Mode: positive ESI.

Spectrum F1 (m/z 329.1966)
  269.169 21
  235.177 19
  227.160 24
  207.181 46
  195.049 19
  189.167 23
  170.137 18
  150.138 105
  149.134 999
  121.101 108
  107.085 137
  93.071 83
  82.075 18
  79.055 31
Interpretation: The ion is C17H29O6+. A better scan would help confirm this. RT 5.3 min.

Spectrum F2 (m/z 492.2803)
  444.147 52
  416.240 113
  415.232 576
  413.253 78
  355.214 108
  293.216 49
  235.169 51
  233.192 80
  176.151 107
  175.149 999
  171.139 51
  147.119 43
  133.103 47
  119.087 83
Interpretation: The ion is C23H42NO10+. A better scan would help confirm this. RT 5.5 min.

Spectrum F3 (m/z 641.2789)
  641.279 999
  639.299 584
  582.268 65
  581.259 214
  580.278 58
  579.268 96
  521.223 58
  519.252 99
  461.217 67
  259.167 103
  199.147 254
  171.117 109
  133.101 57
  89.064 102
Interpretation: Ion formula probably C29H46NaO14+. A better scan would help confirm this. RT 5.3 min.

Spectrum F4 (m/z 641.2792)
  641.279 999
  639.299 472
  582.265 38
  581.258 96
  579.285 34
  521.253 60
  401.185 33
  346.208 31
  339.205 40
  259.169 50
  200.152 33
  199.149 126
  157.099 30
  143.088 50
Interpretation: Ion formula probably C29H46NaO14+. A better scan would help confirm this. RT 5.3 min.

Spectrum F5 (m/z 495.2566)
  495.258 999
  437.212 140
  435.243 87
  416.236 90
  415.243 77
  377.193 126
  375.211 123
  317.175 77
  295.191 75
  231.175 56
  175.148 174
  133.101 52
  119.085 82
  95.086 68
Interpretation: Ion formula probably C26H39O9+. A better scan would help confirm this. RT 5.4 min.

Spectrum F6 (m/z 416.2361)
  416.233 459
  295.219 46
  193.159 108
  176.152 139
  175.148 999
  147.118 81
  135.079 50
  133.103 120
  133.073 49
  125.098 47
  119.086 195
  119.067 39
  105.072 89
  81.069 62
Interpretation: C23H34N3O2S+; most likely C23H33N3O2S as [M+H]+. No structure assigned. Confidence 0.73. RT 5.5 min.
Peaks:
- 416.233 precursor
- 295.219 C17H31N2S+ (loss of C6H3NO2)
- 193.159 C13H21O+
- 175.148 C13H19+
- 119.086 C9H11+
- 81.069 C6H9+
Possible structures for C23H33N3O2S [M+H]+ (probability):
- Cc1cc(C(C)(C)C)cc(C)c1CN1CCN(c2ccc(S(N)(=O)=O)cc2)CC1 (0.53)
- something else (0.47)

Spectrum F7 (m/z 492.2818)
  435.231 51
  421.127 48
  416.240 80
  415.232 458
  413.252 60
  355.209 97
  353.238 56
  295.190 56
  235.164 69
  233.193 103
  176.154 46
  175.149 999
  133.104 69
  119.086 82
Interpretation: C23H42NO10+; most likely C23H38O10 as [M+NH4]+. No structure assigned. Class: Carboxylic acids and derivatives. Confidence 0.83. RT 5.5 min.
Peaks:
- 415.232 C21H35O8+ (loss of C2H7NO2)
- 413.252 C22H37O7+ (loss of CH5NO3)
- 355.209 C19H31O6+ (loss of C4H11NO4)
- 295.190 C17H27O4+ (loss of C6H15NO6)
- 175.149 C13H19+
- 119.086 C9H11+
Possible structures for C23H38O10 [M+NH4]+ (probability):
- (4,6,7,9-tetraacetyloxy-5-propyldecan-2-yl) acetate, CCCC(C(CC(C)OC(C)=O)OC(C)=O)C(OC(C)=O)C(CC(C)OC(C)=O)OC(C)=O (0.09)
- CCCC(CC(CC(CC(CC(C)OC(C)=O)OC(C)=O)OC(C)=O)OC(C)=O)OC(C)=O (in silico) (0.05)
- something else (0.86)

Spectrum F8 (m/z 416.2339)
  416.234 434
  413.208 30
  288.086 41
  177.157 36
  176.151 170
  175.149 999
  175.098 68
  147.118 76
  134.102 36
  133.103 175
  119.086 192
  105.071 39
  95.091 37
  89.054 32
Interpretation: Ion formula probably C23H34N3O2S+. A better scan would help confirm this. RT 5.5 min.

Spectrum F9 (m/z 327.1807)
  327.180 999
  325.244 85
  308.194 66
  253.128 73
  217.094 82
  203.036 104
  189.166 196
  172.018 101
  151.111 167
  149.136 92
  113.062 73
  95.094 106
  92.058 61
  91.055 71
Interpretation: Ion formula probably C18H23N4O2+. RT 5.5 min.

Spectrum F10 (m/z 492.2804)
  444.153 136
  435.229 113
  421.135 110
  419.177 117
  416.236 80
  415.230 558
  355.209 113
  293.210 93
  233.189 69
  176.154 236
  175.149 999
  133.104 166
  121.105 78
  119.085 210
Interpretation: The ion is C23H42NO10+. A better scan would help confirm this. RT 5.5 min.

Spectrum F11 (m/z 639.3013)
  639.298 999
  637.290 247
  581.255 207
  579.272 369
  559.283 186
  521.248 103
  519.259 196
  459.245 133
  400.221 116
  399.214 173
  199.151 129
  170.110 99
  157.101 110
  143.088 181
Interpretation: Ion formula probably C30H48NaO13+. A better scan would help confirm this. Confidence 0.78. RT 5.4 min.
Peaks:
- 559.283 C29H44NaO9+ (loss of CH4O4)
- 519.259 C28H39O9+ (loss of C2H9NaO4)
- 459.245 C19H39O12+ (loss of C11H9NaO)
- 400.221 C22H33NaO5+•
- 399.214 C22H32NaO5+
- 157.101 C12H13+

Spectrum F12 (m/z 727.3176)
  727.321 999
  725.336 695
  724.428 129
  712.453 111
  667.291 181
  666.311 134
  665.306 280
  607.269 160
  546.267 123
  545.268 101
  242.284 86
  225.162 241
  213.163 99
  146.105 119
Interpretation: No confident formula. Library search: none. RT 5.5 min.

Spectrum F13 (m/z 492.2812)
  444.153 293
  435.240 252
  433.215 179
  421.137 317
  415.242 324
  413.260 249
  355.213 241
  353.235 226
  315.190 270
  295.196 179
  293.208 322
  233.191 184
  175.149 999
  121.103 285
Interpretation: The ion is C23H42NO10+. A better scan would help confirm this. RT 5.4 min.

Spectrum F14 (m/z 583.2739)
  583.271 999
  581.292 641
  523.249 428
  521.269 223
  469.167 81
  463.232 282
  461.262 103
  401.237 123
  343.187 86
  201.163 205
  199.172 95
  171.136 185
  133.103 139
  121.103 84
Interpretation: Ion formula probably C27H44NaO12+. A better scan would help confirm this. Confidence 0.80. RT 5.5 min.
Peaks:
- 583.271 precursor
- 523.249 C25H40NaO10+ (loss of C2H4O2)
- 521.269 C26H42NaO9+ (loss of CH2O3)
- 469.167 C20H30NaO11+ (loss of C7H14O)
- 401.237 C17H37O10+ (loss of C10H7NaO2)
- 343.187 C19H28NaO4+
- 201.163 C15H21+

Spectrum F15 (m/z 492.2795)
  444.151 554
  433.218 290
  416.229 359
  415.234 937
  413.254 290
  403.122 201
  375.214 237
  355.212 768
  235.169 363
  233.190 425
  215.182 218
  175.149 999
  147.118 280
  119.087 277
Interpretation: The ion is C23H42NO10+. A better scan would help confirm this. RT 5.4 min.

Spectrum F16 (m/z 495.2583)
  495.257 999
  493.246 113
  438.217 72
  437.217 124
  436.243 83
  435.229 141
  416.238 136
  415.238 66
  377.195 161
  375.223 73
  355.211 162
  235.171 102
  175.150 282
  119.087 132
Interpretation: Ion formula probably C24H40NaO9+. A better scan would help confirm this. RT 5.4 min.

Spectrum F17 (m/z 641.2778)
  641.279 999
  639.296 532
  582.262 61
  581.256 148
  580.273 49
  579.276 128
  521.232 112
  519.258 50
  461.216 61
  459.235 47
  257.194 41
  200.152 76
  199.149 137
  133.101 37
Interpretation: Ion formula probably C29H46NaO14+. A better scan would help confirm this. RT 5.3 min.

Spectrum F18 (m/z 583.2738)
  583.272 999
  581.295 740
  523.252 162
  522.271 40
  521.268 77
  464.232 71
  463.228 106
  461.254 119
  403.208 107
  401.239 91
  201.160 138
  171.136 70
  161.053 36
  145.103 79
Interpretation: Ion formula probably C27H44NaO12+. A better scan would help confirm this. RT 5.5 min.

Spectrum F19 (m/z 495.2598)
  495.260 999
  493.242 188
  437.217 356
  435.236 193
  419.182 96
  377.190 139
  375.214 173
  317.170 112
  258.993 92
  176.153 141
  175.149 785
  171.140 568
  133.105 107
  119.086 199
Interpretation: Mass differences fit C2H4O2 to 435.236. No confident formula. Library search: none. RT 5.4 min.

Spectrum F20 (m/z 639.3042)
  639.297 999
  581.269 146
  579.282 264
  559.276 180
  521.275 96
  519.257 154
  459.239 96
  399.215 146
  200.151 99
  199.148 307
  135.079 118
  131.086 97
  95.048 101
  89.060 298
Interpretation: Mass differences fit C2H4O2 to 579.282, C6H12O6 to 459.239. Fragments with one fitting formula: 131.086 C10H11+, 89.060 C4H9O2+. Possible markers: 89.060 (polyethylene glycol unit). No confident formula. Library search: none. RT 5.4 min.

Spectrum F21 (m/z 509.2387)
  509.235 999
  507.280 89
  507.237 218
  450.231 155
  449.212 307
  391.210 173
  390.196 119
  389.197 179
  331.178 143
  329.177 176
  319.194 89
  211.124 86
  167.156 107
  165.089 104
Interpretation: Ion formula probably C24H38NaO10+. A better scan would help confirm this. RT 5.4 min.

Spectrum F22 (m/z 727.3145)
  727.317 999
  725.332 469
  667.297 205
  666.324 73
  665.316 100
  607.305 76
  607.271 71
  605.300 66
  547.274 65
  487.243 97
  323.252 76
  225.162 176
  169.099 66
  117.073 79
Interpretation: Ion formula probably C33H52NaO16+. A better scan would help confirm this. Confidence 0.74. RT 5.5 min.
Peaks:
- 727.317 precursor
- 667.297 C33H47O14+ (loss of H5NaO2)
- 666.324 C32H51NaO13+•
- 665.316 C32H50NaO13+ (loss of CH2O3)
- 607.305 C30H48NaO11+ (loss of C3H4O5)
- 605.300 C25H49O16+ (loss of C8H3Na)

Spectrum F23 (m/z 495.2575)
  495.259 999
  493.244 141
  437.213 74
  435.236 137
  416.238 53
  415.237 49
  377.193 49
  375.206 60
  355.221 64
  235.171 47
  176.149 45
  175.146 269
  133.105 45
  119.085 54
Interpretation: Ion formula probably C26H39O9+. A better scan would help confirm this. RT 5.4 min.

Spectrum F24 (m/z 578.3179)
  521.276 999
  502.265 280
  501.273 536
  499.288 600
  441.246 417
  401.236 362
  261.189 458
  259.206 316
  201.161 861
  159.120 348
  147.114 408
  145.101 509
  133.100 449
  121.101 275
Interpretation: Ion formula probably C27H48NO12+. A better scan would help confirm this. RT 5.5 min.

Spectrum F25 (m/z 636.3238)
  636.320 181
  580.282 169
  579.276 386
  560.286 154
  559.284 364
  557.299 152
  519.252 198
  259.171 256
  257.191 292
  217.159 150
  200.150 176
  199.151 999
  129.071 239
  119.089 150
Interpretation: Ion formula probably C29H50NO14+. Another ion of the same compound would help confirm this. RT 5.3 min.

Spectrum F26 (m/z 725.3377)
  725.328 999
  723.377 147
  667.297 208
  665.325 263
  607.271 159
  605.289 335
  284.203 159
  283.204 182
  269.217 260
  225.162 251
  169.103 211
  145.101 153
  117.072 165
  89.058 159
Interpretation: Fragments with one fitting formula: 145.101 C11H13+. No confident formula. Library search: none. RT 5.5 min.

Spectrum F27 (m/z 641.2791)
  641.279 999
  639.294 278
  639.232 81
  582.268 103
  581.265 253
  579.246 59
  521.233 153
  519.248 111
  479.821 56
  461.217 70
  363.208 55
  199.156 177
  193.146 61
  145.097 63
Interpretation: Ion formula probably C29H46NaO14+. A better scan would help confirm this. RT 5.3 min.

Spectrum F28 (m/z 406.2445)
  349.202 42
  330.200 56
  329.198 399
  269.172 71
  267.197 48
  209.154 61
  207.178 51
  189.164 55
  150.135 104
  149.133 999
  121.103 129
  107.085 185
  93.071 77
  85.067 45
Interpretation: Ion formula probably C19H36NO8+. A better scan would help confirm this. RT 5.3 min.

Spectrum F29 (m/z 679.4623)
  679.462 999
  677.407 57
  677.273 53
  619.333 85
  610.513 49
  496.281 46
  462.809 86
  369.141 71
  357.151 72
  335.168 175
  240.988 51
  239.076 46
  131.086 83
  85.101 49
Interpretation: Ion formula probably C33H68NaO12+. Another ion of the same compound would help confirm this. RT 5.3 min.

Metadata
Organism or sample type: Homo sapiens
Acquired on: maXis impact HD
Run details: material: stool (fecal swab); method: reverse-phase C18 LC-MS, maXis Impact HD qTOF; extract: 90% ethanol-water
Dataset: American Gut Phase 1 - Metabolomics
Tags: human, stool, fecal, metabolome
MassIVE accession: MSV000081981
